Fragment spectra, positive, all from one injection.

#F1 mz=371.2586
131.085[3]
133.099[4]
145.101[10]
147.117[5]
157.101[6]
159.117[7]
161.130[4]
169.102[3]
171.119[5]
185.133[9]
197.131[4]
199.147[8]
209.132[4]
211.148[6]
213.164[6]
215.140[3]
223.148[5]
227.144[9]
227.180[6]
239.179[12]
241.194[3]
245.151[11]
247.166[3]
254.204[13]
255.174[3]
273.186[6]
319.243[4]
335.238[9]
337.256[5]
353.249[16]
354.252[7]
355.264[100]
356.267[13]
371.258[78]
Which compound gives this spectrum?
Ion formula C24H35O3+; adduct and structure open. RT = 4.7 min

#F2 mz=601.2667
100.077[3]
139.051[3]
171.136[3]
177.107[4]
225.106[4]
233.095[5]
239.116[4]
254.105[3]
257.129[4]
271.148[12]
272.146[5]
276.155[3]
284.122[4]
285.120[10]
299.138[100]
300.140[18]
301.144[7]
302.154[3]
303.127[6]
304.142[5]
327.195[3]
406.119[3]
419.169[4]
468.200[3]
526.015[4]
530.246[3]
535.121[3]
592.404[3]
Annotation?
Best ion formula, uncertain: C33H37N4O7+. This scan alone may not settle the call. RT = 4.6 min

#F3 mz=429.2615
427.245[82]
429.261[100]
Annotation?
Best ion formula, uncertain: C24H38NaO5+. RT = 4.4 min

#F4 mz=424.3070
145.100[4]
157.101[4] (C12H13+)
177.126[4]
197.138[4]
211.149[6] (C16H19+)
243.142[7]
265.197[3]
279.180[4]
335.239[8]
353.250[40]
354.251[8]
371.258[100] (C24H35O3+ (loss of 2 H2O + NH3))
372.261[35]
373.263[4]
389.268[17] (C24H37O4+ (loss of H2O + NH3))
410.208[3]
424.308[29] (C24H42NO5+ (precursor))
Identity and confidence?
Likely formula C24H38O5 ([M+NH4]+, ion C24H42NO5+). This scan alone may not settle the call. (p = 0.73). RT = 4.6 min.
Possible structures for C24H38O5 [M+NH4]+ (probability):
  23% 3-alpha-7-beta-12-keto, CC(CCC(=O)O)C1CCC2C3C(O)CC4CC(O)CCC4(C)C3CC(=O)C12C
  21% 7-Ketodeoxycholic acid, CC(CCC(=O)O)C1CCC2C3C(=O)CC4CC(O)CCC4(C)C3CC(O)C12C
  5% 3-Dehydrocholic acid, CC(CCC(=O)O)C1CCC2C3C(O)CC4CC(=O)CCC4(C)C3CC(O)C12C
  3% 3beta,7alpha,12alpha-Trihydroxychol-5-en-24-oic Acid, CC(CCC(=O)O)C1CCC2C3C(O)C=C4CC(O)CCC4(C)C3CC(O)C12C
  48% none of these

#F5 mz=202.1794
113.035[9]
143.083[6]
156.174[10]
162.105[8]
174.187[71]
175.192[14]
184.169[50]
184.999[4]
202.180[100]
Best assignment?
Ion formula C11H24NO2+; adduct and structure open. This scan alone may not settle the call. RT = 4.4 min

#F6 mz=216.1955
132.888[6]
133.925[4]
133.959[6]
148.992[5]
150.945[4]
151.146[7]
156.174[8] (C10H22N+ (loss of C2H4O2))
174.153[5]
174.185[100] (C10H24NO+ (loss of C2H2O))
175.193[21]
192.958[7]
199.181[8]
204.999[6]
212.974[6]
216.195[90] (C12H26NO2+ (precursor))
Which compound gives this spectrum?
Likely formula C12H25NO2 ([M+H]+, ion C12H26NO2+). This scan alone may not settle the call. (p = 0.91). RT = 4.5 min.
Possible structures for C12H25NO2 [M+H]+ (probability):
  9% CC(=O)NCCCCCCCCCCO (in silico)
  5% CCCCCCCCN(CCO)C(C)=O (in silico)
  86% none of these

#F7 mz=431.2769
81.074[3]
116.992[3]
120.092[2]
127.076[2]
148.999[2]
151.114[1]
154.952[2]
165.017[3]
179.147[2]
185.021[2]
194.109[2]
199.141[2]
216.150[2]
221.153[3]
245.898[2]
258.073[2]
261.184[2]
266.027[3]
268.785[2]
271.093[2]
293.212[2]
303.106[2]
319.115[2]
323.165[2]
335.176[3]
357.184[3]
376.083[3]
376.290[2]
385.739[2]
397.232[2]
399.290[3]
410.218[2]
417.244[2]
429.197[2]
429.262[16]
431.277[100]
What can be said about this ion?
Best ion formula, uncertain: C24H40NaO5+. This scan alone may not settle the call. RT = 4.7 min

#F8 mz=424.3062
185.136[3]
197.134[4]
199.148[3]
211.145[6]
335.238[9] (C24H31O+ (loss of H11NO4))
336.239[4]
353.249[31]
354.254[4]
355.266[10]
371.258[100] (C24H35O3+ (loss of 2 H2O + NH3))
372.262[19]
373.266[5]
389.264[9]
424.305[38] (C24H42NO5+ (precursor))
Identity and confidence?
Likely formula C24H38O5 ([M+NH4]+, ion C24H42NO5+). This scan alone may not settle the call. (p = 0.75). RT = 4.7 min.
Possible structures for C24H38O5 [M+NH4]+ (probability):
  26% 3-alpha-7-beta-12-keto, CC(CCC(=O)O)C1CCC2C3C(O)CC4CC(O)CCC4(C)C3CC(=O)C12C
  23% 7-Ketodeoxycholic acid, CC(CCC(=O)O)C1CCC2C3C(=O)CC4CC(O)CCC4(C)C3CC(O)C12C
  5% 3-Dehydrocholic acid, CC(CCC(=O)O)C1CCC2C3C(O)CC4CC(=O)CCC4(C)C3CC(O)C12C
  4% 3beta,7alpha,12alpha-Trihydroxychol-5-en-24-oic Acid, CC(CCC(=O)O)C1CCC2C3C(O)C=C4CC(O)CCC4(C)C3CC(O)C12C
  42% none of these

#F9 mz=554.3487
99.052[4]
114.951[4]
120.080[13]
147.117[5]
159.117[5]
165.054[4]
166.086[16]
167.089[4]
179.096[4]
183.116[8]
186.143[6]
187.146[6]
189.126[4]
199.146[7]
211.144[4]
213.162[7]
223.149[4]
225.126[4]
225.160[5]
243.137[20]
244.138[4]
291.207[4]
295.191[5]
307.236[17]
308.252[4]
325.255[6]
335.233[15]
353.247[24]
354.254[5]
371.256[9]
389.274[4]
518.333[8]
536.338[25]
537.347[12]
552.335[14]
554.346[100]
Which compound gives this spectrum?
Best ion formula, uncertain: C33H48NO6+. This scan alone may not settle the call. RT = 4.7 min

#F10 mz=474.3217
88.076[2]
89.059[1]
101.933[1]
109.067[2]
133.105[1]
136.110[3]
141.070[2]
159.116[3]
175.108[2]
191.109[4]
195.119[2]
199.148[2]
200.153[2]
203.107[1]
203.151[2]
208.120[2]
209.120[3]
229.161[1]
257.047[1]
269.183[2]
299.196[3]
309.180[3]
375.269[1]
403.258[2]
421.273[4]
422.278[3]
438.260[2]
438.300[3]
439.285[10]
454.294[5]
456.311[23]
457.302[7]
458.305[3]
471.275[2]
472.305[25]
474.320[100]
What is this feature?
Best ion formula, uncertain: C28H44NO5+. RT = 4.5 min

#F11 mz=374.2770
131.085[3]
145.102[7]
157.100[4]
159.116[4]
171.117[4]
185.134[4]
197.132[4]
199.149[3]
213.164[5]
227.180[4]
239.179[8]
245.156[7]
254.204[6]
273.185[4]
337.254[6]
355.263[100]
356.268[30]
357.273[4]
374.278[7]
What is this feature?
Ion formula C24H37O3+; adduct and structure open. What was isolated is the M+1 isotope of that ion. (p = 0.97). RT = 4.7 min

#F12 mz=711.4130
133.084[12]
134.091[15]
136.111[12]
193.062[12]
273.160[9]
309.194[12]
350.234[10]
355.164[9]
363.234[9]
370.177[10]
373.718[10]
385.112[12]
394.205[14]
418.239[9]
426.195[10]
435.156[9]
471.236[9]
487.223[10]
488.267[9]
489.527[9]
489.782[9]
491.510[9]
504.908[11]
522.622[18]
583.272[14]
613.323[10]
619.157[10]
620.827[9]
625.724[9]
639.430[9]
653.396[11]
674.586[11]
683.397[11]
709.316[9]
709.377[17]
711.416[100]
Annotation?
Best ion formula, uncertain: C32H64NaO15+. Another ion of the same compound would help confirm this. RT = 4.5 min

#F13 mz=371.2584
123.081[2]
131.085[1] (C10H11+)
133.100[2]
145.100[2]
147.114[1]
157.102[2] (C12H13+)
159.117[3] (C12H15+)
169.100[2] (C13H13+)
170.108[1]
171.116[3] (C13H15+)
173.131[1]
183.116[2] (C14H15+ (loss of C10H20O3))
185.132[2] (C14H17+ (loss of C10H18O3))
197.136[2]
199.147[1]
211.147[2]
213.164[1] (C16H21+ (loss of C8H14O3))
225.162[3]
227.140[1]
229.160[2]
237.163[1] (C18H21+ (loss of C6H14O3))
239.178[2]
243.171[1]
245.153[4] (C16H21O2+ (loss of C8H14O))
252.187[1]
253.194[1]
259.170[3]
261.185[2] (C17H25O2+ (loss of C7H10O))
265.197[1]
283.206[2] (C20H27O+ (loss of C4H8O2))
301.217[2]
335.236[6] (C24H31O+ (loss of 2 H2O))
353.247[23] (C24H33O2+ (loss of H2O))
354.249[5]
355.265[6]
371.259[100] (C24H35O3+ (precursor))
What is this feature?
Likely formula C24H38O5 ([M+H-2H2O]+, ion C24H35O3+). Likely class: Steroids and steroid derivatives. (p = 0.73). RT = 4.7 min

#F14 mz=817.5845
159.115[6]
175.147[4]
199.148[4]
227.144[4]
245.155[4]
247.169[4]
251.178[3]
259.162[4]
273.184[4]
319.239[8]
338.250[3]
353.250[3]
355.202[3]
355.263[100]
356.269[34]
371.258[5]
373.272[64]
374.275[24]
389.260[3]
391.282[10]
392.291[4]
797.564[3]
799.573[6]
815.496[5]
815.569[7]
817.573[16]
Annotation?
Ion formula C48H81O10+; adduct and structure open. RT = 4.7 min

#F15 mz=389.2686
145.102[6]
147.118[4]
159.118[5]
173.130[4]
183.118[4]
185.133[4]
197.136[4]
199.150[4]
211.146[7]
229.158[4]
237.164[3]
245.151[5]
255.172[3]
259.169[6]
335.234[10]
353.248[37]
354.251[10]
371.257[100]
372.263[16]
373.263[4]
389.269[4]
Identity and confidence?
Ion formula C24H37O4+; adduct and structure open. This scan alone may not settle the call. RT = 4.7 min

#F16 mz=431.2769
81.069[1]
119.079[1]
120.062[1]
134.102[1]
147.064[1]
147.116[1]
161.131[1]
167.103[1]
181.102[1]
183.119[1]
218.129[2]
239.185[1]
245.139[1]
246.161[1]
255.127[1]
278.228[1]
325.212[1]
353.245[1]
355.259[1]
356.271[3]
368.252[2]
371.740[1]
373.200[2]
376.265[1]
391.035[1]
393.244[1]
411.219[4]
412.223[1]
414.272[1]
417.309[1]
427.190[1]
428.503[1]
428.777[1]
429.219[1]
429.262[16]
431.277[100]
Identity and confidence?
Best ion formula, uncertain: C24H40NaO5+. RT = 4.7 min

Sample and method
Organism or sample type: Homo sapiens
Instrument: maXis impact HD
Sample: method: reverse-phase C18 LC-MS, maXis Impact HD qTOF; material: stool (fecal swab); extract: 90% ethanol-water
Title: American Gut Phase 1 - Metabolomics
Keywords: human, stool, fecal, metabolome
